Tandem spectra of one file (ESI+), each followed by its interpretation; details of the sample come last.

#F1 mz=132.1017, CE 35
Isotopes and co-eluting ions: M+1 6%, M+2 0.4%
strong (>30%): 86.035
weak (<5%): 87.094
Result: Best ion formula, uncertain: C6H14NO2+. Confidence 0.68. RT 787 s.

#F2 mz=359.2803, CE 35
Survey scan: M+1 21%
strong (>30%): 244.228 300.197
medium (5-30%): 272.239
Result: Best ion formula, uncertain: C21H35N4O+. This scan alone may not settle the call. RT 966 s.

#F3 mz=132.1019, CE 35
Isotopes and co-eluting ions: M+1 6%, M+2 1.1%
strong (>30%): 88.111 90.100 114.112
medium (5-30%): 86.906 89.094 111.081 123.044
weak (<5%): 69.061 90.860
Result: Best ion formula, uncertain: C6H14NO2+. Some main peaks are unassigned, so the spectrum may be mixed. RT 801 s.

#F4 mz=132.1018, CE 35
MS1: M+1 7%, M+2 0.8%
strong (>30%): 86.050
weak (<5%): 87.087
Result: Best ion formula, uncertain: C6H14NO2+. Some main peaks are unassigned, so the spectrum may be mixed. RT 767 s.

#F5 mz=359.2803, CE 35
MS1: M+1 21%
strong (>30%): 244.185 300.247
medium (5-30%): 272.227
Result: Best ion formula, uncertain: C21H35N4O+. This scan alone may not settle the call. RT 968 s.

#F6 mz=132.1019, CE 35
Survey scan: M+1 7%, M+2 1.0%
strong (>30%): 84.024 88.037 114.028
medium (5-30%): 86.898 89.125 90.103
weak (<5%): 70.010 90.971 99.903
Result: Best ion formula, uncertain: C6H14NO2+. Some main peaks are unassigned, so the spectrum may be mixed. RT 738 s.

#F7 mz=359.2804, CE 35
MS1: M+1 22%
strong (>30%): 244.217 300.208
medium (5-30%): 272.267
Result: Best ion formula, uncertain: C21H35N4O+. This scan alone may not settle the call. Confidence 0.70. RT 971 s.
Ranked candidates for C21H34N4O [M+H]+: CC(=NN)C1(O)CCC2C3CCC4=CC(=NN)CCC4(C)C3CCC21C: 30%; none of these: 70%
Fragment ions: 300.208 C18H26N3O+ (C3H9N lost)

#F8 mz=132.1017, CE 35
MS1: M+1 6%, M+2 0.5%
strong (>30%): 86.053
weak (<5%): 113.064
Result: Best ion formula, uncertain: C6H14NO2+. Some main peaks are unassigned, so the spectrum may be mixed. RT 789 s.

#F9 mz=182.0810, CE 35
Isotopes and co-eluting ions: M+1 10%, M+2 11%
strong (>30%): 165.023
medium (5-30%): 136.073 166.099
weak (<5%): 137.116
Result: Composition C9H12NO3+; not identified further. This scan alone may not settle the call. Some main peaks are unassigned, so the spectrum may be mixed. RT 763 s.

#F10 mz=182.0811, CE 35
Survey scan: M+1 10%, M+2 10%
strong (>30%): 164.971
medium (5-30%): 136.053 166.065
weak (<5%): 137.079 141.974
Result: Composition C9H12NO3+; not identified further. This scan alone may not settle the call. Some main peaks are unassigned, so the spectrum may be mixed. RT 765 s.

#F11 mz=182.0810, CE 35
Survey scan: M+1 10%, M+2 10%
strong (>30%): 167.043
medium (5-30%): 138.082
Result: Composition C9H12NO3+; not identified further. This scan alone may not settle the call. Some main peaks are unassigned, so the spectrum may be mixed. RT 761 s.

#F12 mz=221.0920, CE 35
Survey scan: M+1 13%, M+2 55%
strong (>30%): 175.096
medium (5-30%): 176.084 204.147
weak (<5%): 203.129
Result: Best ion formula, uncertain: C11H13N2O3+. This scan alone may not settle the call. Some main peaks are unassigned, so the spectrum may be mixed. RT 742 s.

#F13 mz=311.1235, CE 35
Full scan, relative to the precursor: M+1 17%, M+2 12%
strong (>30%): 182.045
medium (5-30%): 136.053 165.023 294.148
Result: [M+H]+ of C14H18N2O6; probably Glutamyltyrosine, NC(CCC(=O)NC(Cc1ccc(O)cc1)C(=O)O)C(=O)O or a near isomer. This scan alone may not settle the call. Confidence 0.70. RT 917 s.
Ranked candidates for C14H18N2O6 [M+H]+: Glutamyltyrosine, NC(CCC(=O)NC(Cc1ccc(O)cc1)C(=O)O)C(=O)O: 28%; alpha-Glutamyl-Tyrosine, NC(CCC(=O)O)C(=O)NC(Cc1ccc(O)cc1)C(=O)O: 5%; none of these: 67%
Fragment ions: 182.045 C8H8NO4+

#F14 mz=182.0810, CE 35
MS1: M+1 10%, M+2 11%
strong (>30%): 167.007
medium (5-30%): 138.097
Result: Composition C9H12NO3+; not identified further. This scan alone may not settle the call. Some main peaks are unassigned, so the spectrum may be mixed. RT 764 s.

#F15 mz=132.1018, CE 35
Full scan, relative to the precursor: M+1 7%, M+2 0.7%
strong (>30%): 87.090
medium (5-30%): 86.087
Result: Best ion formula, uncertain: C6H14NO2+. This scan alone may not settle the call. Some main peaks are unassigned, so the spectrum may be mixed. RT 785 s.

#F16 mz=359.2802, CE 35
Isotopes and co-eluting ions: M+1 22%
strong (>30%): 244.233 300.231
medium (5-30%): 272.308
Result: Best ion formula, uncertain: C21H35N4O+. This scan alone may not settle the call. Confidence 0.70. RT 963 s.
Ranked candidates for C21H34N4O [M+H]+: CC(=NN)C1(O)CCC2C3CCC4=CC(=NN)CCC4(C)C3CCC21C: 30%; none of these: 70%
Fragment ions: 300.231 C20H30NO+ (CH5N3 lost)

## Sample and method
Listed for the study as a whole: Physcomitrium patens, blank sample
MS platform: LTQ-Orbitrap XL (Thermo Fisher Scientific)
This injection: strain: Gransden; treatment: 18O treatment; tissue: gametophore
Project: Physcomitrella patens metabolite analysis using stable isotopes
